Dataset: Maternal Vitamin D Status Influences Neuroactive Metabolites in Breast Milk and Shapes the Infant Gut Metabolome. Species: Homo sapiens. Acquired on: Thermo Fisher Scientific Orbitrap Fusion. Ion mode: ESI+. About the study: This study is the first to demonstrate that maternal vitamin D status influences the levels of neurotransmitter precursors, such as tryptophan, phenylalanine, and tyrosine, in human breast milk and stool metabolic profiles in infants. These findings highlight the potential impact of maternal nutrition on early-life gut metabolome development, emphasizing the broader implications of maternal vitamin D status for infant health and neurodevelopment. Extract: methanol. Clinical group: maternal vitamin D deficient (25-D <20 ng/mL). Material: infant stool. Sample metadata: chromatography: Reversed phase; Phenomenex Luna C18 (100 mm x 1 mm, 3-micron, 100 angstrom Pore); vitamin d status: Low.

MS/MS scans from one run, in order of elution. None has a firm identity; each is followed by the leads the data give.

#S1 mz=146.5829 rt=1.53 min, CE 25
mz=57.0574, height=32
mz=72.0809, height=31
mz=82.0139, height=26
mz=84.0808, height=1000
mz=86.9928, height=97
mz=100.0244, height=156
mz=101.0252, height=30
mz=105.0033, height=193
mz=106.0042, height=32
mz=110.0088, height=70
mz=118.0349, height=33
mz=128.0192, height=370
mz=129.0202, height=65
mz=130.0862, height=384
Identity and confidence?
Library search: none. No confident formula. The spectrum may be mixed.

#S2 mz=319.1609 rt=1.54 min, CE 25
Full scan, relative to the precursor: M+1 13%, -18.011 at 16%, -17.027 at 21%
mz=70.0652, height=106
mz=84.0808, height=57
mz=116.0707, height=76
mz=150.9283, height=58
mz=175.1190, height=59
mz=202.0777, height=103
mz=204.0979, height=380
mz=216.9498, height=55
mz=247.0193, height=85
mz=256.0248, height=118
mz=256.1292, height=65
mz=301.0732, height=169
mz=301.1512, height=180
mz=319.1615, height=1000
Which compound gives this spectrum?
Ion formula probably C12H23N4O6+.
Structure candidates for C12H22N4O6 [M+H]+, most likely first: Imidazolone A, NC(CCCN=C1NC(=O)C(CC(O)C(O)CO)N1)C(=O)O (0.29); not listed (0.71)
Peak formulas, by exact mass: 70.0652 C4H8N+; 84.0808 C5H10N+; 116.0707 C5H10NO2+; 175.1190 C6H15N4O2+; 204.0979 C7H14N3O4+; 256.1292 C11H18N3O4+ (CH5NO2 lost); 301.1512 C12H21N4O5+ (H2O lost); 319.1615 precursor

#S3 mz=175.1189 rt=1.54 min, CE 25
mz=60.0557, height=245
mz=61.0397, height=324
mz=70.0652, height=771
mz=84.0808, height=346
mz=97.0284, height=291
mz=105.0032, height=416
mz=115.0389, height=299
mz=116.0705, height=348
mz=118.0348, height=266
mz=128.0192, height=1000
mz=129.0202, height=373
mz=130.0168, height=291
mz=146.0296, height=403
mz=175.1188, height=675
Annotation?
Ion formula probably C6H15N4O2+. Possibly formed in the source. The spectrum may be mixed.

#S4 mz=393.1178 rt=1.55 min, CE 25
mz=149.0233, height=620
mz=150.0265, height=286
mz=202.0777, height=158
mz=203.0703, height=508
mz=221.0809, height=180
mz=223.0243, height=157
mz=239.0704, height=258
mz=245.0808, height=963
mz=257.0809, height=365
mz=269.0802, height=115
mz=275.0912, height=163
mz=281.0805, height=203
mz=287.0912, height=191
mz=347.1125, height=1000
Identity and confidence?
Ion formula probably C19H21O9+. The spectrum may be mixed.
Peak formulas, by exact mass: 149.0233 C8H5O3+; 203.0703 C12H11O3+; 221.0809 C12H13O4+; 223.0243 C10H7O6+; 239.0704 C15H11O3+; 245.0808 C14H13O4+; 257.0809 C15H13O4+; 269.0802 C16H13O4+; 275.0912 C15H15O5+; 281.0805 C17H13O4+; 287.0912 C16H15O5+; 347.1125 C18H19O7+ (CH2O2 lost)

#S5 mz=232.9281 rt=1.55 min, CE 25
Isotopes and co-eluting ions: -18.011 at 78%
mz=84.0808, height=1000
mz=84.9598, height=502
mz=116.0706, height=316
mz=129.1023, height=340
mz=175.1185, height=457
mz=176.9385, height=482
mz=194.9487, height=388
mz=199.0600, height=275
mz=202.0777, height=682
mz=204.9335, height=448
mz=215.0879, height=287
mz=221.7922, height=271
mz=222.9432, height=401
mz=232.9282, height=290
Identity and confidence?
Reads as inorganic or metal-containing ion. This scan alone may not settle the call.

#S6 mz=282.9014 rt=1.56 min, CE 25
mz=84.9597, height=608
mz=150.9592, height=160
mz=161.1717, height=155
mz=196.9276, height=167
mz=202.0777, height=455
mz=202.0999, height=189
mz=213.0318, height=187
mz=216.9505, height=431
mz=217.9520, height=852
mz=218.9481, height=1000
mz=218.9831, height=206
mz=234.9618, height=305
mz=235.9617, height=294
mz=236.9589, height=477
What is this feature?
Reads as inorganic or metal-containing ion.

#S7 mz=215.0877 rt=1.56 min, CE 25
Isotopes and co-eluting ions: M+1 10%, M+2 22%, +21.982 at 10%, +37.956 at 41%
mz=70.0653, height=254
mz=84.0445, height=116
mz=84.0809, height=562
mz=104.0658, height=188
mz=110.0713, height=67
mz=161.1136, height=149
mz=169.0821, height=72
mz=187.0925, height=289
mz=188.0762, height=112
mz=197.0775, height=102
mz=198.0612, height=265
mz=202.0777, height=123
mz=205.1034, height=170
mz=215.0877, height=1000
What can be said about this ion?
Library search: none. No confident formula. Neutral losses: NH3 to 198.0612, H2O to 197.0775, HCN to 188.0762, CO to 187.0925.

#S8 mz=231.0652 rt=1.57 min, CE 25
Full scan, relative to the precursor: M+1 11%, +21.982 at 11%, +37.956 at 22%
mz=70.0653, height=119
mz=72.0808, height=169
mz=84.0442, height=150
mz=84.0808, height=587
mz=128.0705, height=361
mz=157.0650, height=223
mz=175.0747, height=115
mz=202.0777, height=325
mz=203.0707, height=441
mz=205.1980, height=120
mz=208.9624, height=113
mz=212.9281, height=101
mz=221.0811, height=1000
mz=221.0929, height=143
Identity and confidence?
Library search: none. No confident formula. Neutral losses: CO to 203.0707, C2H2O3 to 157.0650. By mass alone: 128.0705 C6H10NO2+, 84.0808 C5H10N+, 84.0442 C4H6NO+, 72.0808 C4H10N+, 70.0653 C4H8N+. Commonly read as 84.0808 (lysine or pipecolate immonium), though other structures fit.

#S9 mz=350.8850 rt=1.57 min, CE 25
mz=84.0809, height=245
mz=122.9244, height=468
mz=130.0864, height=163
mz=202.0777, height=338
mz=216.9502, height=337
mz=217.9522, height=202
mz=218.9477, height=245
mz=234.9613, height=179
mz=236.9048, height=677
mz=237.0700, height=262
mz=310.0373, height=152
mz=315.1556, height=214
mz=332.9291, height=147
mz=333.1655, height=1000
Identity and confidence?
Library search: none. No confident formula. By mass alone: 130.0864 C6H12NO2+, 84.0809 C5H10N+. Commonly read as 84.0809 (lysine or pipecolate immonium), though other structures fit. The spectrum may be mixed.

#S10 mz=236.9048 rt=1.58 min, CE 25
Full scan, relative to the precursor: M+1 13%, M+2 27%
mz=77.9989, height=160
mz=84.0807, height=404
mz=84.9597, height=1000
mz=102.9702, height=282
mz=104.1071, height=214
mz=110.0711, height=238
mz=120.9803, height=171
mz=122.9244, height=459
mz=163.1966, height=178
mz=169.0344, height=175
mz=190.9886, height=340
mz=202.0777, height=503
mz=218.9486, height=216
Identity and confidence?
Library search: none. No confident formula.

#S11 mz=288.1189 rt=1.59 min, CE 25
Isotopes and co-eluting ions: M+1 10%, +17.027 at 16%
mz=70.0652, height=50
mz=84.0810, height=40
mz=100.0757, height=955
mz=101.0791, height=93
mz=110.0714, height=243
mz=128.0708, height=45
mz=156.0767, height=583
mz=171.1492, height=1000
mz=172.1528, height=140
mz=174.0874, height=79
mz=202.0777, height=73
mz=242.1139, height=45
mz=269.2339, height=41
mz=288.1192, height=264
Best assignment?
Ion formula probably C11H18N3O6+. This scan alone may not settle the call.
Structure candidates for C11H17N3O6 [M+H]+, most likely first: n-ribosylhistidine, NC(Cc1cn(C2OC(CO)C(O)C2O)cn1)C(=O)O (0.21); not listed (0.79)
Peak formulas, by exact mass: 70.0652 C4H8N+; 100.0757 C5H10NO+; 110.0714 C5H8N3+; 128.0708 C6H10NO2+; 156.0767 C6H10N3O2+; 174.0874 C6H12N3O3+; 242.1139 C10H16N3O4+ (CH2O2 lost); 288.1192 precursor

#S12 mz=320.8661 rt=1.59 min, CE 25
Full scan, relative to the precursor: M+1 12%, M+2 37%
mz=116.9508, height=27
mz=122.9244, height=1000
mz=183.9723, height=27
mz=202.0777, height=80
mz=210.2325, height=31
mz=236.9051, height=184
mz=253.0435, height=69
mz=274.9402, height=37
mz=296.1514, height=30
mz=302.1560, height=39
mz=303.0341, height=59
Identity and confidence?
Reads as inorganic or metal-containing ion.

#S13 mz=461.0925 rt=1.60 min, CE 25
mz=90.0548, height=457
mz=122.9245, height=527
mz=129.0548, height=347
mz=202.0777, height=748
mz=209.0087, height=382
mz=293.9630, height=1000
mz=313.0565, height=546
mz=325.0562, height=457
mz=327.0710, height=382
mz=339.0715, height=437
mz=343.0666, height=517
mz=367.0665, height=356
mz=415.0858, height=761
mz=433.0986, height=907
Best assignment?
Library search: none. No confident formula. Neutral losses: CO to 433.0986. By mass alone: 129.0548 C6H9O3+, 90.0548 C3H8NO2+. The spectrum may be mixed.

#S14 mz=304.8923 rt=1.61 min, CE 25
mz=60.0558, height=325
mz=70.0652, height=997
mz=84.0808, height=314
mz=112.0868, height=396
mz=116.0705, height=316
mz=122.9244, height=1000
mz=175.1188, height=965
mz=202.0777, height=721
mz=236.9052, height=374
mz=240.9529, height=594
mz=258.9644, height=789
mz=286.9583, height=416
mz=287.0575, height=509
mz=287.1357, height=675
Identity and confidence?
Reads as inorganic or metal-containing ion. This scan alone may not settle the call. The spectrum may be mixed.

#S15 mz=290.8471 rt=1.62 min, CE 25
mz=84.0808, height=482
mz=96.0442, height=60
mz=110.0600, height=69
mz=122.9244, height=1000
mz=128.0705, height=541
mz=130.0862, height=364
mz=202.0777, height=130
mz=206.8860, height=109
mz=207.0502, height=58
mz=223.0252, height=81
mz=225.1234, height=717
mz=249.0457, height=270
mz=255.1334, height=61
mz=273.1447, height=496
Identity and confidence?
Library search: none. No confident formula. By mass alone: 84.0808 C5H10N+. Commonly read as 84.0808 (lysine or pipecolate immonium), though other structures fit.

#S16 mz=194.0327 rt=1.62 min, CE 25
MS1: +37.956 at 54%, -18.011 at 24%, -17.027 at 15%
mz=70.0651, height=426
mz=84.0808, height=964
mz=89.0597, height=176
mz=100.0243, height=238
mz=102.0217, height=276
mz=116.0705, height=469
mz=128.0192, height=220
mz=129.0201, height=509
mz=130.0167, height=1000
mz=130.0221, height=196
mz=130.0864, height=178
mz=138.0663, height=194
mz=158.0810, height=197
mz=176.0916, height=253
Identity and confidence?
Ion formula probably C6H9KN3O2+. Another ion of the same compound would help confirm this. Much of the strong signal is not assigned to this ion.

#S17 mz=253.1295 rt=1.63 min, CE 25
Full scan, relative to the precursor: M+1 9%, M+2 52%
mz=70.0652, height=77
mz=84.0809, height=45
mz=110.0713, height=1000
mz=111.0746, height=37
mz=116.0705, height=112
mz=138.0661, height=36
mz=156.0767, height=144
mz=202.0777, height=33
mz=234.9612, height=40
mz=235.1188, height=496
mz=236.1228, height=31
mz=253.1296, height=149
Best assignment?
[M+H]+ of C11H16N4O3; a weak lead is Histidylproline, NC(Cc1c[nH]cn1)C(=O)N1CCCC1C(=O)O or something close to it.
Structure candidates for C11H16N4O3 [M+H]+, most likely first: Histidylproline, NC(Cc1c[nH]cn1)C(=O)N1CCCC1C(=O)O (0.54); Pro-His, O=C(O)C(Cc1cnc[nH]1)NC(=O)C1CCCN1 (0.03); not listed (0.43)
Peak formulas, by exact mass: 70.0652 C4H8N+; 84.0809 C5H10N+; 110.0713 C5H8N3+; 116.0705 C5H10NO2+; 156.0767 C6H10N3O2+ (C5H7NO lost); 235.1188 C11H15N4O2+ (H2O lost); 253.1296 precursor

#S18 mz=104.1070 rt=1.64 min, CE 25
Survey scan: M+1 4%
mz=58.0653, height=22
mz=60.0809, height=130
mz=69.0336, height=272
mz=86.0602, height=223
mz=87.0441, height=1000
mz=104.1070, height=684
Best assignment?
Ion formula C5H14NO+; adduct and structure open. Much of the strong signal is not assigned to this ion.

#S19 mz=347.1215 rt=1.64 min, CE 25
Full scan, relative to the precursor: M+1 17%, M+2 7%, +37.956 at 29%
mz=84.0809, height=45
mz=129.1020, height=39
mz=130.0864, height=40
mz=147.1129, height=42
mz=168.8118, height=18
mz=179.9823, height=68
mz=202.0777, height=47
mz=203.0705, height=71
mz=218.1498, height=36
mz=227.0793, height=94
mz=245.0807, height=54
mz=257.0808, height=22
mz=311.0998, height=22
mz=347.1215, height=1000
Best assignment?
[M+K]+ of C12H24N2O7; best candidate, uncertain: fructosyl-lysine, NC(CCCCNCC(=O)C(O)C(O)C(O)CO)C(=O)O. Another ion of the same compound would help confirm this.
Peak formulas, by exact mass: 84.0809 C5H10N+; 129.1020 C6H13N2O+; 130.0864 C6H12NO2+; 147.1129 C6H15N2O2+; 179.9823 C6H5KO4+•; 203.0705 C10H14KNO+•; 227.0793 C8H16KN2O3+; 311.0998 C12H20KN2O5+ (2 H2O lost); 347.1215 precursor

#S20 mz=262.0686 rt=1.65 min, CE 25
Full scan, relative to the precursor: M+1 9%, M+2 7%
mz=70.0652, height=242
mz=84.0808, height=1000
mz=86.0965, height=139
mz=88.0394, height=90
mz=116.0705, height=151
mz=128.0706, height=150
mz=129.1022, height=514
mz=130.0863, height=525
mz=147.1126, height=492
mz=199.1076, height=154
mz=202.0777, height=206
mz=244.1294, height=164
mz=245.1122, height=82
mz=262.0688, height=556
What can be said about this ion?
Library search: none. No confident formula. By mass alone: 129.1022 C6H13N2O+, 128.0706 C6H10NO2+, 116.0705 C5H10NO2+, 88.0394 C3H6NO2+, 84.0808 C5H10N+, 70.0652 C4H8N+. Commonly read as 84.0808 (lysine or pipecolate immonium), 70.0652 (proline immonium), though other structures fit.

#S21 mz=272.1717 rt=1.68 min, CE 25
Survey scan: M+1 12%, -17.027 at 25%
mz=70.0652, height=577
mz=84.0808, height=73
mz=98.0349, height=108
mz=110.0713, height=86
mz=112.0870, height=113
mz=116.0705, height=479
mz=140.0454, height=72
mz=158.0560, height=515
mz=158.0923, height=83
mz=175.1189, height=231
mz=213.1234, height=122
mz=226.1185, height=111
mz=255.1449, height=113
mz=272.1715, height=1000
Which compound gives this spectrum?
[M+H]+ of C11H21N5O3; probably Prolylarginine, N=C(N)NCCCC(NC(=O)C1CCCN1)C(=O)O or a near isomer.
Structure candidates for C11H21N5O3 [M+H]+, most likely first: NC(N)=NCCCC(N)C(=O)N1CCCC1C(=O)O (0.26); Prolylarginine, N=C(N)NCCCC(NC(=O)C1CCCN1)C(=O)O (0.11); not listed (0.63)
Peak formulas, by exact mass: 70.0652 C4H8N+; 84.0808 C5H10N+; 98.0349 C3H4N3O+; 110.0713 C5H8N3+; 112.0870 C5H10N3+; 116.0705 C5H10NO2+; 140.0454 C5H6N3O2+; 158.0560 C5H8N3O3+; 158.0923 C6H12N3O2+; 175.1189 C6H15N4O2+ (C5H7NO lost); 213.1234 C10H17N2O3+ (CH5N3 lost); 226.1185 C10H16N3O3+ (CH6N2 lost); 255.1449 C11H19N4O3+ (NH3 lost); 272.1715 precursor

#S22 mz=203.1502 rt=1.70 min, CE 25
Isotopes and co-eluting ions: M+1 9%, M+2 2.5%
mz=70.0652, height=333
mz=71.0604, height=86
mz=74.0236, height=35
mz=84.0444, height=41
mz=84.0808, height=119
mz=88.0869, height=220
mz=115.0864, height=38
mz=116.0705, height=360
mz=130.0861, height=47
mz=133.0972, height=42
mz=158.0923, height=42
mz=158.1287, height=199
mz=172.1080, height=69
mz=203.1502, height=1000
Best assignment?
[M+H]+ of C8H18N4O2; best candidate, uncertain: Symmetric dimethylarginine, CN=C(NC)NCCCC(N)C(=O)O. Likely class: Carboxylic acids and derivatives.
Structure candidates for C8H18N4O2 [M+H]+, most likely first: Symmetric dimethylarginine, CN=C(NC)NCCCC(N)C(=O)O (0.51); N,N-dimethylarginine, [H]N=C(NCCCC(N)C(=O)O)N(C)C (0.12); not listed (0.37)
Peak formulas, by exact mass: 70.0652 C4H8N+; 71.0604 C3H7N2+; 74.0236 C2H4NO2+; 84.0444 C4H6NO+; 84.0808 C5H10N+; 88.0869 C3H10N3+; 115.0864 C5H11N2O+ (C3H8N2O lost); 116.0705 C5H10NO2+ (C3H9N3 lost); 130.0861 C6H12NO2+ (C2H7N3 lost); 133.0972 C5H13N2O2+ (C3H6N2 lost); 158.0923 C6H12N3O2+ (C2H7N lost); 158.1287 C7H16N3O+ (CH3NO lost); 172.1080 C7H14N3O2+ (CH5N lost); 203.1502 precursor

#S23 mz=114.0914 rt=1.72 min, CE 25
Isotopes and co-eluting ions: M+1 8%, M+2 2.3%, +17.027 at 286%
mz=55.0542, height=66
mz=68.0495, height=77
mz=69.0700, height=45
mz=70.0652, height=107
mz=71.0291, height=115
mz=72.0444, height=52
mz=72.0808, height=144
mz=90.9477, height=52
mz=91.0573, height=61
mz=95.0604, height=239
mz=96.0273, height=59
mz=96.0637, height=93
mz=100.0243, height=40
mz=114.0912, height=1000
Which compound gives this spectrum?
Ion formula C6H12NO+; adduct and structure open.

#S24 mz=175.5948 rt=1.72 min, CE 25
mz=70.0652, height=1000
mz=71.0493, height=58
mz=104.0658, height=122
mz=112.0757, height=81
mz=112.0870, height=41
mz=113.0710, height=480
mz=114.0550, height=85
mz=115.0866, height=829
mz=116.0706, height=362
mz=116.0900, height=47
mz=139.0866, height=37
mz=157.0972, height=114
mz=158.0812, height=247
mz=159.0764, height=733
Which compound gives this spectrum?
Reads as multiply charged ion. Another ion of the same compound would help confirm this. The spectrum may be mixed.

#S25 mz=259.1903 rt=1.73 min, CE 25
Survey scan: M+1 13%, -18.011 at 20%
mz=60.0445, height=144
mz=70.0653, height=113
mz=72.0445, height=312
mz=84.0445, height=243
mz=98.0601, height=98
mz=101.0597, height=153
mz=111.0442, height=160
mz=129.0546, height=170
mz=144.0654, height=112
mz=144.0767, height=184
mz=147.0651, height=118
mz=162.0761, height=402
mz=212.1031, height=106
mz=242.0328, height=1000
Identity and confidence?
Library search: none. No confident formula. By mass alone: 147.0651 C6H11O4+, 129.0546 C6H9O3+, 101.0597 C5H9O2+, 70.0653 C4H8N+.

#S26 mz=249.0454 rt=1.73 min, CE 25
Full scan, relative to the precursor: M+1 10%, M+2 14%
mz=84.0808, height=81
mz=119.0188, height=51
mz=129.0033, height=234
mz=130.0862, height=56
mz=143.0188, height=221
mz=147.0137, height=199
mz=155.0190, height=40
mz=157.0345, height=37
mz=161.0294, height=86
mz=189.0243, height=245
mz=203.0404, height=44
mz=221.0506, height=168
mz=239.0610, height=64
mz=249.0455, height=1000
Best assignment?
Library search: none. No confident formula. Neutral losses: CO to 221.0506, CH2O2 to 203.0404, C2H4O2 to 189.0243.

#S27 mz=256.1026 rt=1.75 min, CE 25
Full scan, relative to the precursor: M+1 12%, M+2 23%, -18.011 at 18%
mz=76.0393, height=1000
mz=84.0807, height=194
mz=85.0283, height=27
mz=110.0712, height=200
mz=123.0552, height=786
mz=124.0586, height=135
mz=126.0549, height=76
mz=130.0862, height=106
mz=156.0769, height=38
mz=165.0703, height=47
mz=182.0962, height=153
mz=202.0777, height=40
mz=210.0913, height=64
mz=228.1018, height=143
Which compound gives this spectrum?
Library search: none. No confident formula. Neutral losses: C6H12O6 to 76.0393. By mass alone: 123.0552 C6H7N2O+, 110.0712 C5H8N3+, 76.0393 C2H6NO2+. Commonly read as 110.0712 (histidine immonium), though other structures fit.

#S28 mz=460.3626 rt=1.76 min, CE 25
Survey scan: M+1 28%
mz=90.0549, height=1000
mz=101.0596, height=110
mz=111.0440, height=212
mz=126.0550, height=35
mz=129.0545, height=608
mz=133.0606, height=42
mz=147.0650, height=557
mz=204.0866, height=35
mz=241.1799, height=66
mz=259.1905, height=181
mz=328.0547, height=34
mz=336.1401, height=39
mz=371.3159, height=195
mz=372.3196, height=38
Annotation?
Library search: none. Ranked ion formulas (unconfirmed): C25H50NO6+ (score 0.77, explains 78%). Assuming C25H50NO6+: fragments: 371.3159 C22H43O4+, 259.1905 C14H27O4+, 241.1799 C14H25O3+, 147.0650 C6H11O4+, 129.0545 C6H9O3+, 111.0440 C6H7O2+, 101.0596 C5H9O2+.

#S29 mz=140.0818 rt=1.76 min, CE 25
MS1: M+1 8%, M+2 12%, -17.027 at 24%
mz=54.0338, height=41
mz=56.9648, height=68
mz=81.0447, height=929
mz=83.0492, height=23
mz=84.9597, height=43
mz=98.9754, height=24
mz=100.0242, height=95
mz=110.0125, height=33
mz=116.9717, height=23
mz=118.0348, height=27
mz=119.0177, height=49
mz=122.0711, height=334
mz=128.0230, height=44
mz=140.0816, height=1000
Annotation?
[M+H]+ of C6H9N3O, probably 4-Amino-5-hydroxymethyl-2-methylpyrimidine, Cc1ncc(CO)c(=N)[nH]1.
Structure candidates for C6H9N3O [M+H]+, most likely first: 4-Amino-5-hydroxymethyl-2-methylpyrimidine, Cc1ncc(CO)c(=N)[nH]1 (0.77); not listed (0.23)
Peak formulas, by exact mass: 54.0338 C3H4N+ (C3H6N2O lost); 81.0447 C4H5N2+ (C2H5NO lost); 122.0711 C6H8N3+ (H2O lost); 140.0816 precursor
